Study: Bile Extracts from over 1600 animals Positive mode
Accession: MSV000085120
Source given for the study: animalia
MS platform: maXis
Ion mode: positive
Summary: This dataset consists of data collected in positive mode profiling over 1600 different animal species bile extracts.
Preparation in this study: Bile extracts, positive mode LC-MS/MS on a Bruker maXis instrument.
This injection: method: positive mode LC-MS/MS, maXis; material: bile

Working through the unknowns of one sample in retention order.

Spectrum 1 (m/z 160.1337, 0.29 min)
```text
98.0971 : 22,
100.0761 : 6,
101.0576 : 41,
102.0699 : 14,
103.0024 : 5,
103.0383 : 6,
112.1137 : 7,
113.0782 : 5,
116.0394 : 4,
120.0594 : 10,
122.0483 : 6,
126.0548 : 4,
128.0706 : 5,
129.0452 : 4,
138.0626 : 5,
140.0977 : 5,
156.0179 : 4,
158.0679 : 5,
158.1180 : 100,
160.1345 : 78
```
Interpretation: By mass alone: 98.0971 C6H12N+. No formula scored well. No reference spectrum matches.

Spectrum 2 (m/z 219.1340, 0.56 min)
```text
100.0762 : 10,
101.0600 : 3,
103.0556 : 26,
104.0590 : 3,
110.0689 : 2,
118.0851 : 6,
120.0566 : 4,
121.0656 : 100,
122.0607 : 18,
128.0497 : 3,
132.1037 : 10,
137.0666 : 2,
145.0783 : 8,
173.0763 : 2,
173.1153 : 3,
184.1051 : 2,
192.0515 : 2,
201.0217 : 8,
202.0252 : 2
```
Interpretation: By mass alone: 118.0851 C5H12NO2+. Candidate ion formulas, none certain: C9H19N2O4+ (score 0.31, explains 57%). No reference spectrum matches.

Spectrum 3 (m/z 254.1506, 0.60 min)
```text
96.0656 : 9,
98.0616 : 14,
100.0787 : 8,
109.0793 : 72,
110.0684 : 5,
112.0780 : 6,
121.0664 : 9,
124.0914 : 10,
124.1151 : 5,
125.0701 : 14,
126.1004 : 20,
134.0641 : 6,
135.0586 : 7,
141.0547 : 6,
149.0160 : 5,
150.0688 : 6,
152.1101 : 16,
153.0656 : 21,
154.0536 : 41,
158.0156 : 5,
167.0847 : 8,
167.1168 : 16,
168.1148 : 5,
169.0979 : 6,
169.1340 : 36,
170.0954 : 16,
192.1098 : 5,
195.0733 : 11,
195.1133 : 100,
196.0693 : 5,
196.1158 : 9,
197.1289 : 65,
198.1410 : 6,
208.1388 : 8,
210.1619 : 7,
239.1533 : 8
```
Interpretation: By mass alone: 98.0616 C5H8NO+. Candidate ion formulas, none certain: C10H25NO4P+ (score 0.20, explains 51%). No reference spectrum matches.

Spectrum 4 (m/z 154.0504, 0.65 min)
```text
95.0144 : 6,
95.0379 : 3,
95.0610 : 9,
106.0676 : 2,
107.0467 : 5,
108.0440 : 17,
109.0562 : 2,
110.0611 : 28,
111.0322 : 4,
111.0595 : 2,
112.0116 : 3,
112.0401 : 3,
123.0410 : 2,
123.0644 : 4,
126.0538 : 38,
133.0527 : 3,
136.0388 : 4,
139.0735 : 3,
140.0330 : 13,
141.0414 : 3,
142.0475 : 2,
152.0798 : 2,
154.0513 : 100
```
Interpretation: Ion C7H8NO3+, likely [M+H]+ of C7H7NO3; structure open. Confidence 0.85.
Possible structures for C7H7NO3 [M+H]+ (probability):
5-hydroxy-6-methylpyridine-3-carboxylic acid, Cc1ncc(C(=O)O)cc1O: 0.10
1,3a,4,6-tetrahydropyrano[4,3-b]pyrrole-2,3-dione, O=C1NC2=CCOCC2C1=O: 0.06
3-amino-5-hydroxybenzoic acid, Nc1cc(O)cc(C(=O)O)c1: 0.04
not listed: 0.80
Fragment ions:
m/z 108.0440 C6H6NO+
m/z 110.0611 C6H8NO+
m/z 112.0401 C5H6NO2+
m/z 126.0538 C6H8NO2+
m/z 136.0388 C7H6NO2+
m/z 140.0330 C6H6NO3+
m/z 154.0513 C7H8NO3+ precursor

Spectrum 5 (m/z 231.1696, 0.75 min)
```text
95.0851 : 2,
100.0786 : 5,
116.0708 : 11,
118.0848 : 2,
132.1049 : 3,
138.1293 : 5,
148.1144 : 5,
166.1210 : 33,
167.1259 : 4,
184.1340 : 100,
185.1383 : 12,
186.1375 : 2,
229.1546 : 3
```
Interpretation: By mass alone: 116.0708 C5H10NO2+. No formula scored well. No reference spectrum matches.

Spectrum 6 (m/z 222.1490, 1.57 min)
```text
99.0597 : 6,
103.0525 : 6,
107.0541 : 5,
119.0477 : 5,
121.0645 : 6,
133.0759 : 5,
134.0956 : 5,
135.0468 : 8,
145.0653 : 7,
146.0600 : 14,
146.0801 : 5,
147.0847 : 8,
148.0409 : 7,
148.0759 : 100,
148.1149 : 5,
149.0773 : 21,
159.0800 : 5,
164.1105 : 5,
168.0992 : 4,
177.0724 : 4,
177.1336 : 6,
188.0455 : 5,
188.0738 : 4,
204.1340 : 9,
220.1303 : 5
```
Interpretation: Best ion formula, uncertain: C13H20NO2+. Confidence 0.66.
Fragment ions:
m/z 121.0645 C8H9O+
m/z 134.0956 C9H12N+
m/z 145.0653 C10H9O+
m/z 148.0759 C9H10NO+
m/z 159.0800 C11H11O+

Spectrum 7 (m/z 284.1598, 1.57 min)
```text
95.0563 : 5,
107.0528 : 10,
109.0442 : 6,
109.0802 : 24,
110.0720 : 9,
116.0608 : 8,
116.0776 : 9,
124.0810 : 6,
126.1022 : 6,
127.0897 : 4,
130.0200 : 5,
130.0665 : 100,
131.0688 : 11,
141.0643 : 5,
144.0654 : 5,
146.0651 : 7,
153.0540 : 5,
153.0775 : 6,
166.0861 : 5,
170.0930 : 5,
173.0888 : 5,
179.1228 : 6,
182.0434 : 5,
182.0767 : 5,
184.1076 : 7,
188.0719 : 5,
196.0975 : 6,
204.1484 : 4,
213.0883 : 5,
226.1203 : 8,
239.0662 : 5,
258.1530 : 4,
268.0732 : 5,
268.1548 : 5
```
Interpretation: Candidate ion formulas, none certain: C13H22N3O4+ (score 0.11, explains 59%). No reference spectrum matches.

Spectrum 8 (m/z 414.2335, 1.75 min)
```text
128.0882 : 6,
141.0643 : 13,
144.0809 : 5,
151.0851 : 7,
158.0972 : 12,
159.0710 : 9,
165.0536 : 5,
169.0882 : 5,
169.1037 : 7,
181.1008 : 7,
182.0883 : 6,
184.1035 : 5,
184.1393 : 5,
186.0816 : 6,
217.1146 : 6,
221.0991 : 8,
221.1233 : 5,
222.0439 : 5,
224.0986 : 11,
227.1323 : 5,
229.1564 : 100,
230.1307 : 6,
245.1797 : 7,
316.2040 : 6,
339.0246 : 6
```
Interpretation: By mass alone: 158.0972 C11H12N+, 144.0809 C10H10N+. No formula scored well. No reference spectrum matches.

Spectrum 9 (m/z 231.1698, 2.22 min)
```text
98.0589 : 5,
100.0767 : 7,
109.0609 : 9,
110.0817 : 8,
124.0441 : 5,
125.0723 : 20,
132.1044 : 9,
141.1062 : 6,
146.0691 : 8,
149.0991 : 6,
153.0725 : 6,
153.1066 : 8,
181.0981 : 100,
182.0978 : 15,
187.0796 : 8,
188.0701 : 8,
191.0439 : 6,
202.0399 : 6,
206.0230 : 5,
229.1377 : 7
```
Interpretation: By mass alone: 100.0767 C5H10NO+. No formula scored well. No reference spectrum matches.

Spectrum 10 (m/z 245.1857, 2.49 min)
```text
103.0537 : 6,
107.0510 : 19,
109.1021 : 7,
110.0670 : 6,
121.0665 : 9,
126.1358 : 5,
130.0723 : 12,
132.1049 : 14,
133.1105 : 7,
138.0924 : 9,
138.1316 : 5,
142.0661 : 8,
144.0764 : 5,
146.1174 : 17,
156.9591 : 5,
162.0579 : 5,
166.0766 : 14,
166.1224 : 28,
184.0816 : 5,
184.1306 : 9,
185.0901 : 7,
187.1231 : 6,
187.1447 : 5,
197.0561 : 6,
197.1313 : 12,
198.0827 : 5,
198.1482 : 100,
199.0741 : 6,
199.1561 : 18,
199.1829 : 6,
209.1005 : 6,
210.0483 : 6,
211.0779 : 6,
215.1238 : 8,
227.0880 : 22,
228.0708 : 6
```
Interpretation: Best ion formula, uncertain: C12H25N2O3+. Confidence 0.66.
Fragment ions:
m/z 103.0537 C8H7+
m/z 109.1021 C8H13+
m/z 146.1174 C7H16NO2+
m/z 166.1224 C10H16NO+
m/z 187.1447 C9H19N2O2+
m/z 198.1482 C11H20NO2+

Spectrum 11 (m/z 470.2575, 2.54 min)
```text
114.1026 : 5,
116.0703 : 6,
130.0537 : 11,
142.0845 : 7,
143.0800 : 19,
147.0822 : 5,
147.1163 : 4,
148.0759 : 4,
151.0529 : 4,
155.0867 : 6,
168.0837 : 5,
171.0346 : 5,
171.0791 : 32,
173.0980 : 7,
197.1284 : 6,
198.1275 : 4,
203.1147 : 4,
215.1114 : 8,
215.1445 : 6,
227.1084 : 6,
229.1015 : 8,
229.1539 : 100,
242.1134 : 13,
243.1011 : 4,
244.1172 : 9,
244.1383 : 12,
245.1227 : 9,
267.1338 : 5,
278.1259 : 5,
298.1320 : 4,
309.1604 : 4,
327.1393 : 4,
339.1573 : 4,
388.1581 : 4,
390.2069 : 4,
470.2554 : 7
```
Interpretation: By mass alone: 155.0867 C12H11+, 116.0703 C5H10NO2+. No formula scored well. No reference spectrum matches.

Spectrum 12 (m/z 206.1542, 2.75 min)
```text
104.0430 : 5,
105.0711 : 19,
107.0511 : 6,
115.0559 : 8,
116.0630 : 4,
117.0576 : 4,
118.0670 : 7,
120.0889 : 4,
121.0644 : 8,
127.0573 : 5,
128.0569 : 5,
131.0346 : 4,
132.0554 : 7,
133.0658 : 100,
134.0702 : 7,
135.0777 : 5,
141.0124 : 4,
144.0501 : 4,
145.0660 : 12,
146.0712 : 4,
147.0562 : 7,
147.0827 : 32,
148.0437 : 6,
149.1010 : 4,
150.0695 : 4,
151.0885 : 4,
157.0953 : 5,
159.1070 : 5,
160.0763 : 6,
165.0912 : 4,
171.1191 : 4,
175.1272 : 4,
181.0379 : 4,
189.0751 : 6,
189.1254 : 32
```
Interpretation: Best ion formula, uncertain: C13H20NO+. Confidence 0.80.
Fragment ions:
m/z 105.0711 C8H9+
m/z 121.0644 C8H9O+
m/z 133.0658 C9H9O+

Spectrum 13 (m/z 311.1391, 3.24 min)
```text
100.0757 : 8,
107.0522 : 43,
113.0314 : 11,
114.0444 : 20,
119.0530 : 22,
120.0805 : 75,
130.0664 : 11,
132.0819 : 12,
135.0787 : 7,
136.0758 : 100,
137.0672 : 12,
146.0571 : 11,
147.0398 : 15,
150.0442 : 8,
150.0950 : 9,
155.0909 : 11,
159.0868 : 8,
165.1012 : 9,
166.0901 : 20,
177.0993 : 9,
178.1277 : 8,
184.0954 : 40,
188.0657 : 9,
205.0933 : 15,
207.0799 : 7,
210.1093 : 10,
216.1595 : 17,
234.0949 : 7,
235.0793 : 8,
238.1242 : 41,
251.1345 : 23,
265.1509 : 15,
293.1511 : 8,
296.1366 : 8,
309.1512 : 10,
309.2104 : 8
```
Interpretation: Best ion formula, uncertain: C18H19N2O3+. Confidence 0.54.
Possible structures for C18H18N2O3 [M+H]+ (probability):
cyclo(L-Tyr-Phe), O=C1NC(Cc2ccc(O)cc2)C(=O)NC1Cc1ccccc1: 0.23
not listed: 0.77
Fragment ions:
m/z 100.0757 C5H10NO+
m/z 120.0805 C8H10N+
m/z 130.0664 C9H8N+
m/z 132.0819 C9H10N+
m/z 136.0758 C8H10NO+
m/z 165.1012 C9H13N2O+
m/z 184.0954 C9H14NO3+
m/z 207.0799 C15H11O+
m/z 238.1242 C16H16NO+

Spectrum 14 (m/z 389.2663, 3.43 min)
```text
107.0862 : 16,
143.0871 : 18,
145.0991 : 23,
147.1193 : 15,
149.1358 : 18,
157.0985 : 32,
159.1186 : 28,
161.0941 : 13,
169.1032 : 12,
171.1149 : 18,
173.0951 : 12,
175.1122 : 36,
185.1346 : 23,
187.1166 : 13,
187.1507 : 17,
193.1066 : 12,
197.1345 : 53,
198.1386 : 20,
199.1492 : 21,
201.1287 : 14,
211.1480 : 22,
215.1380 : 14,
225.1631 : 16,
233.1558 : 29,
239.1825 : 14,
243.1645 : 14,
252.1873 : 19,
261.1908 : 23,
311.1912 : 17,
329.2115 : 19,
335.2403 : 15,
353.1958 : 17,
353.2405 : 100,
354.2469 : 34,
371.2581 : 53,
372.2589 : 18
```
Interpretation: The ion is C24H37O4+. Some main peaks are unassigned, so the spectrum may be mixed.

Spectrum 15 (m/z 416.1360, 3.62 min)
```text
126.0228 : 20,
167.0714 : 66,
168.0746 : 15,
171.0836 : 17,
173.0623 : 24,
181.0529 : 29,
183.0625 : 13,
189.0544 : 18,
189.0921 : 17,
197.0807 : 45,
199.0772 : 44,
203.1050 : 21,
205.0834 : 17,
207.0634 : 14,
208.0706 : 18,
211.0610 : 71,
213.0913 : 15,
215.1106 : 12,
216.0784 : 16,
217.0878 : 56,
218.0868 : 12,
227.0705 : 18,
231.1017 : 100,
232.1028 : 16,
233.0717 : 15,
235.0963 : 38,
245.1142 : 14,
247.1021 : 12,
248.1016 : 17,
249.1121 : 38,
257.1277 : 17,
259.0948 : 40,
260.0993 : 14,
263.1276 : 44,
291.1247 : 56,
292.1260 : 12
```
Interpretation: Candidate ion formulas, none certain: C18H26NO8S+ (score 0.26, explains 93%). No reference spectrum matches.
